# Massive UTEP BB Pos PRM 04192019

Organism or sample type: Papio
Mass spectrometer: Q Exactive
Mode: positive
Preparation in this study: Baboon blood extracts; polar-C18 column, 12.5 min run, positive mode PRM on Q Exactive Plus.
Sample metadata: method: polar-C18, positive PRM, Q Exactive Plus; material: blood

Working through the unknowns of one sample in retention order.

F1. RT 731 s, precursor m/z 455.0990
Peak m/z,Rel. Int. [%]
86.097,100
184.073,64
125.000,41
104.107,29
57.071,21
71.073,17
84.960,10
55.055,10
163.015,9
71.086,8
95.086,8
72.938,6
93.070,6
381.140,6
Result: Likely inorganic or metal-containing ion. A better scan would help confirm this. Estimated probability 0.78.

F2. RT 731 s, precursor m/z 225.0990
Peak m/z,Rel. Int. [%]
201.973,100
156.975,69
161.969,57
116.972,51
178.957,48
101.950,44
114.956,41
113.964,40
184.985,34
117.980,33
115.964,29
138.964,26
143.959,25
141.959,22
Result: Likely inorganic or metal-containing ion. Estimated probability 0.80.

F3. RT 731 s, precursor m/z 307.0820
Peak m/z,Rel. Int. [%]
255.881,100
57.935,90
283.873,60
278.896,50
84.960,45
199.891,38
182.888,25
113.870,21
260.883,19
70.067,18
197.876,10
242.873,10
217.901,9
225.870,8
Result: By mass alone: 70.067 C4H8N+. No confident formula. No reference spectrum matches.

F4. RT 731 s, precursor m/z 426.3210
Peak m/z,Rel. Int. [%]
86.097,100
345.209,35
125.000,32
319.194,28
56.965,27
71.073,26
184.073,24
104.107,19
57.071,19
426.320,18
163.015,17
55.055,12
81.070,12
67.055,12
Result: Best ion formula, uncertain: C24H44NO5+. This spectrum alone may not be enough to confirm it. Estimated probability 0.59.
Peak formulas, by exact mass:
  m/z 55.055 C4H7+
  m/z 57.071 C4H9+
  m/z 67.055 C5H7+
  m/z 81.070 C6H9+
  m/z 426.320 C24H44NO5+ (precursor)

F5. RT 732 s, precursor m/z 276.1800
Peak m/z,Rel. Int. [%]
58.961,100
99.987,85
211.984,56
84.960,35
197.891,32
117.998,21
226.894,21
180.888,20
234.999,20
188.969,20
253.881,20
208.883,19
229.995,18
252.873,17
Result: Likely inorganic or metal-containing ion. Estimated probability 0.80.

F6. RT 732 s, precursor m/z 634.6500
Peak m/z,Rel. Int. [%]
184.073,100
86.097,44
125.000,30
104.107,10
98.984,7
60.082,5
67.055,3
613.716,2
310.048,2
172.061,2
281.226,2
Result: Likely inorganic or metal-containing ion. A better scan would help confirm this. Estimated probability 0.78.

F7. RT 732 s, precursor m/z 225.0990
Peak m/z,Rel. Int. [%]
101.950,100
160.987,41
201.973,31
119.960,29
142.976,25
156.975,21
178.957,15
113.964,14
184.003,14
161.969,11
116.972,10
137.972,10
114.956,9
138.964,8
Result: Likely inorganic or metal-containing ion. Estimated probability 0.80.

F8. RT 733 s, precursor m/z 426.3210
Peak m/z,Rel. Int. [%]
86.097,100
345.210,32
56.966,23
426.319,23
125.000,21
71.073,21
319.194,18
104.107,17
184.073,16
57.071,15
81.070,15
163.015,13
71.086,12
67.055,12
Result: By mass alone: 104.107 C5H14NO+, 86.097 C5H12N+, 81.070 C6H9+, 71.086 C5H11+, 67.055 C5H7+, 57.071 C4H9+. No confident formula. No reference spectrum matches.

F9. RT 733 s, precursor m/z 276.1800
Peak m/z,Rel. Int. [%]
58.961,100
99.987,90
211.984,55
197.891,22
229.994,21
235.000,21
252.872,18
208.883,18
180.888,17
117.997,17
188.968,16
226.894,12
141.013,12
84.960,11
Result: Likely inorganic or metal-containing ion. Estimated probability 0.80.

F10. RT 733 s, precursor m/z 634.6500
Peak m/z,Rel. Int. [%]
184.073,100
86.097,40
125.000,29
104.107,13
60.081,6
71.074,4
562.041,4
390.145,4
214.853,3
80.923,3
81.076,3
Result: Likely inorganic or metal-containing ion. A better scan would help confirm this. Estimated probability 0.78.

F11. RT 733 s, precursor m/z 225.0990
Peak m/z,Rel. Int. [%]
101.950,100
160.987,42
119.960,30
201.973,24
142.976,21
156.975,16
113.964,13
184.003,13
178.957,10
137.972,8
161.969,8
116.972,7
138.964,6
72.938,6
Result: Likely inorganic or metal-containing ion. Estimated probability 0.80.

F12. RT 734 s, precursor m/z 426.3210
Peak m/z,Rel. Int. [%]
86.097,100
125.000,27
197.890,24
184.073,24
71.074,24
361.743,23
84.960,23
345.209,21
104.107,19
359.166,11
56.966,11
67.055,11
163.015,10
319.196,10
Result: By mass alone: 104.107 C5H14NO+, 86.097 C5H12N+, 67.055 C5H7+. No confident formula. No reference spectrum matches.

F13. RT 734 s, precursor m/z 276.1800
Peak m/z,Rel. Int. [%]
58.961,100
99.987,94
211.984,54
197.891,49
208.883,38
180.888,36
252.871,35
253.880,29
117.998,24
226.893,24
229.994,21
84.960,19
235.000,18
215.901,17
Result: Likely inorganic or metal-containing ion. Estimated probability 0.80.

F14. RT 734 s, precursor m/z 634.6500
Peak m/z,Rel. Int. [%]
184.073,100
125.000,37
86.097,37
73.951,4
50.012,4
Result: Likely inorganic or metal-containing ion. A better scan would help confirm this. Estimated probability 0.78.

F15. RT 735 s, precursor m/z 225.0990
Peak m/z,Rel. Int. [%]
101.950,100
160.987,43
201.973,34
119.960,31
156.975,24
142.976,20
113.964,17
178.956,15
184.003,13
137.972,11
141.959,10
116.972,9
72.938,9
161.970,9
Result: Likely inorganic or metal-containing ion. Estimated probability 0.80.
